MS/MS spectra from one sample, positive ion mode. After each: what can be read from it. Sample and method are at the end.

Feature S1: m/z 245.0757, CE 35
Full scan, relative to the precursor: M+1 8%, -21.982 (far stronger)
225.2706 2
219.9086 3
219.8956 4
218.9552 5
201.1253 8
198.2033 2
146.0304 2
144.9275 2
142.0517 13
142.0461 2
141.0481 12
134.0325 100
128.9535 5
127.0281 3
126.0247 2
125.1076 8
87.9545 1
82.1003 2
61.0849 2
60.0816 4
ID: Likely Cytosine, N=c1ccnc(O)[nH]1 (C4H5N3O, [2M+Na]+). Likely class: Diazines. Another ion of the same compound would help confirm this. RT 7.5 min.
Annotated peaks: 134.0325 C4H5N3NaO+

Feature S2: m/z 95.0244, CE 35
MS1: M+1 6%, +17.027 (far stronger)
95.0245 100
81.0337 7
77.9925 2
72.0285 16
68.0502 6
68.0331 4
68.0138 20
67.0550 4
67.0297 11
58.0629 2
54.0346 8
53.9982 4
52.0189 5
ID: Losses from the precursor: HCN to 68.0138, CO to 67.0297, HNCO to 52.0189. No confident formula. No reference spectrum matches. RT 7.6 min.

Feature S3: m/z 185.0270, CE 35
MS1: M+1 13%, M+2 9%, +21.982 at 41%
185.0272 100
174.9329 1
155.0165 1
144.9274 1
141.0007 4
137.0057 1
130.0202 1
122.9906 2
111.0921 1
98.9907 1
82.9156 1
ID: Losses from the precursor: CH2O to 155.0165. Ranked ion formulas (unconfirmed): C8H9O3S+, score 0.54. The first would be C8H8O3S as [M+H]+. Under C8H9O3S+: peaks explained: 155.0165 C7H7O2S+, 141.0007 C6H5O2S+, 137.0057 C7H5OS+, 98.9907 C4H3OS+. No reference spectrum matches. RT 8.2 min.

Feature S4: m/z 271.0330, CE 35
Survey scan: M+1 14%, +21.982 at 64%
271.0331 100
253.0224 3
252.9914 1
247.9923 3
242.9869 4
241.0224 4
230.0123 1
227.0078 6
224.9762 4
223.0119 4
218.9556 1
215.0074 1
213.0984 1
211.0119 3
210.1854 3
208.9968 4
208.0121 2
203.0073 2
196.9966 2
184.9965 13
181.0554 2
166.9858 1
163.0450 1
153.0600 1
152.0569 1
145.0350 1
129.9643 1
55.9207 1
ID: Losses from the precursor: H2O to 253.0224, CH2O to 241.0224, C2H4O2 to 211.0119. No confident formula. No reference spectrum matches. RT 8.1 min.

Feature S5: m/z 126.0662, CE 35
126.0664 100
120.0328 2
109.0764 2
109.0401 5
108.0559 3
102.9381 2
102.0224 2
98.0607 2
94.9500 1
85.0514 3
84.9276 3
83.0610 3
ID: Ion formula probably C5H8N3O+. This spectrum alone may not be enough to confirm it. RT 7.9 min.

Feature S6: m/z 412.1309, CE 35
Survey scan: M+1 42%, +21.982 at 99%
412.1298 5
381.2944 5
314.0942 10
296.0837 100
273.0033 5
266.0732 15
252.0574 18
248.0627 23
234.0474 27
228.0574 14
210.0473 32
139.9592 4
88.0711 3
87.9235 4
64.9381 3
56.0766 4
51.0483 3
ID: Losses from the precursor: C6H10O4 to 266.0732. Ranked ion formulas (unconfirmed): C22H23NO5P+, score 0.42. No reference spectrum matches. RT 8.1 min.

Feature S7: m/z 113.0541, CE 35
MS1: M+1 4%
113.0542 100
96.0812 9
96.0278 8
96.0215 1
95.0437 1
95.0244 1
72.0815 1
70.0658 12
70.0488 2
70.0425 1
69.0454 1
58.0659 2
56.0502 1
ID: Ion formula probably C4H6N3O+. The selected precursor is its M+1 isotope peak. RT 7.4 min.

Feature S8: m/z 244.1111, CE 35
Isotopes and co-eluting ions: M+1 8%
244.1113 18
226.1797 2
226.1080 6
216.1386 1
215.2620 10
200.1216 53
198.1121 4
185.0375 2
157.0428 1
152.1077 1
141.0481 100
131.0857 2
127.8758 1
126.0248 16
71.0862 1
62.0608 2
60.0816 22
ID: Likely S-methyl-ergothioneine, CSc1ncc(CC(C(=O)[O-])[N+](C)(C)C)[nH]1 (C10H17N3O2S, [M+H]+). Likely class: Carboxylic acids and derivatives. RT 7.4 min.
Annotated peaks: 60.0816 C3H10N+ protonated trimethylamine; 126.0248 C5H6N2S+•; 141.0481 C6H9N2S+; 200.1216 C9H18N3S+ (CO2 lost); 244.1113 C10H18N3O2S+ (precursor)
Chance of each structure for C10H17N3O2S [M+H]+: S-methyl-ergothioneine, CSc1ncc(CC(C(=O)[O-])[N+](C)(C)C)[nH]1 0.80; not listed 0.20

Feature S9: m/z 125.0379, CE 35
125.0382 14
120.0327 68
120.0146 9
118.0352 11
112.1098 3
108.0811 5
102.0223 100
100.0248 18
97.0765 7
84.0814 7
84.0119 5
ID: No confident formula. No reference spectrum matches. RT 7.7 min.

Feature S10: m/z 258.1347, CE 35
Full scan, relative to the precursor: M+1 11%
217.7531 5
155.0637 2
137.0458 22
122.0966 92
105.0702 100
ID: Ranked ion formulas (unconfirmed): C13H16N5O+, score 0.87. The first would be C13H15N5O as [M+H]+. Under C13H16N5O+: peaks explained: 137.0458 C5H5N4O+, 122.0966 C8H12N+, 105.0702 C8H9+. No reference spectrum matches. RT 6.8 min.

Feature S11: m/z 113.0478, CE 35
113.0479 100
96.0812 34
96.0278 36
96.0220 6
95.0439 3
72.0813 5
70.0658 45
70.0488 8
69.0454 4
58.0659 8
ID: No confident formula. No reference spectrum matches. The spectrum may be mixed. RT 7.5 min.

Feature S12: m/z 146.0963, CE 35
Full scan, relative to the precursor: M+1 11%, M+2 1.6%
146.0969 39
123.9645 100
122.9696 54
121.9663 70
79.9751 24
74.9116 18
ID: The ion is C10H12N+. Another ion of the same compound would help confirm this. Some main peaks are unassigned, so the spectrum may be mixed. RT 6.7 min.

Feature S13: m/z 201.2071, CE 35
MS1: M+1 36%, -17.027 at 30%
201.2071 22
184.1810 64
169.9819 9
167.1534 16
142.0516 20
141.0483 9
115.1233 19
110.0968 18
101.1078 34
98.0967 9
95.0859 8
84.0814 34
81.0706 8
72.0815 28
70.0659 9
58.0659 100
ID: Losses from the precursor: NH3 to 184.1810. Low-mass fragments fit 115.1233 C6H15N2+, 101.1078 C5H13N2+, 98.0967 C6H12N+, 84.0814 C5H10N+. No confident formula. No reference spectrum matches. RT 7.6 min.

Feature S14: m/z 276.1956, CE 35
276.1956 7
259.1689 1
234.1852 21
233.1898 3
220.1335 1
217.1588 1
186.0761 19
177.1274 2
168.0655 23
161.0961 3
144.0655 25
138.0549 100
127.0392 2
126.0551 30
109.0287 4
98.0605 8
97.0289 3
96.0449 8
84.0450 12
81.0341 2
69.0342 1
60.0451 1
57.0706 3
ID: Ion formula probably C17H26NO2+. The spectrum may be mixed. RT 7.9 min.
Annotated peaks: 84.0450 C4H6NO+; 96.0449 C5H6NO+; 98.0605 C5H8NO+; 126.0551 C6H8NO2+; 138.0549 C7H8NO2+; 234.1852 C15H24NO+ (C2H2O lost); 276.1956 C17H26NO2+ (precursor)

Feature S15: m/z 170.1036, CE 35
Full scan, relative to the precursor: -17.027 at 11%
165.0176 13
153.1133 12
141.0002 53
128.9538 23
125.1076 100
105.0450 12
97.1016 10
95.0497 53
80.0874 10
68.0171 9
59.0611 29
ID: Low-mass fragments fit 125.1076 C7H13N2+, 97.1016 C7H13+, 95.0497 C6H7O+. No confident formula. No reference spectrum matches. RT 7.6 min.

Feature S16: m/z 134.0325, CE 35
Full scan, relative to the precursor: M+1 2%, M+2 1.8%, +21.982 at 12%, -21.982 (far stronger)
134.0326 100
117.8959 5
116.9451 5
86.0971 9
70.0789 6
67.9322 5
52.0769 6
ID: The ion is C4H5N3NaO+. Another ion of the same compound would help confirm this. RT 7.5 min.

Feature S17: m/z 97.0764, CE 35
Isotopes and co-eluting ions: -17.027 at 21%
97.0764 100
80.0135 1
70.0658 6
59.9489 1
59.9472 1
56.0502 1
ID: Losses from the precursor: HCN to 70.0658. No confident formula. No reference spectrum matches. RT 7.1 min.

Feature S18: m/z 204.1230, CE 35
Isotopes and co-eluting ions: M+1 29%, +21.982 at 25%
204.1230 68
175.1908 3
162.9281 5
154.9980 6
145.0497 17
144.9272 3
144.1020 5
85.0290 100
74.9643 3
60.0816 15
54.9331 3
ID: Losses from the precursor: C3H9N to 145.0497. Low-mass fragments fit 145.0497 C6H9O4+, 85.0290 C4H5O2+. No confident formula. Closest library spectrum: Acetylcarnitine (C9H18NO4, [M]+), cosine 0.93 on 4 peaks; too weak to name it. RT 8.1 min.

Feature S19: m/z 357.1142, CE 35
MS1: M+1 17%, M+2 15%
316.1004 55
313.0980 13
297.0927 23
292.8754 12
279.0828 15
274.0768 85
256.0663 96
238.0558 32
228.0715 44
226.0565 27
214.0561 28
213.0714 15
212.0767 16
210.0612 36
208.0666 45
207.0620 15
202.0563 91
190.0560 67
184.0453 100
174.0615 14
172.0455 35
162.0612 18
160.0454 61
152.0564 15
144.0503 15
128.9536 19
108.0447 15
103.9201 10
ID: Losses from the precursor: C5H7NO3 to 228.0715. Low-mass fragments fit 108.0447 C6H6NO+. No confident formula. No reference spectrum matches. RT 8.3 min.

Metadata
Instrument: Q Exactive
Study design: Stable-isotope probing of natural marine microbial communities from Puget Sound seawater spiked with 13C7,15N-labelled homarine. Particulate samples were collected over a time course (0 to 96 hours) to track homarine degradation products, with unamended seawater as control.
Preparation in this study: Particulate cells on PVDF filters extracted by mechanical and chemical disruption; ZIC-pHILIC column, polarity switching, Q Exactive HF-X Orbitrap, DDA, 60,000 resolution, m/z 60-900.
Method: HILIC positive mode DDA
Run type: standard
Material: standard mix of compounds in water
Sample metadata: sample source: Standards
Study: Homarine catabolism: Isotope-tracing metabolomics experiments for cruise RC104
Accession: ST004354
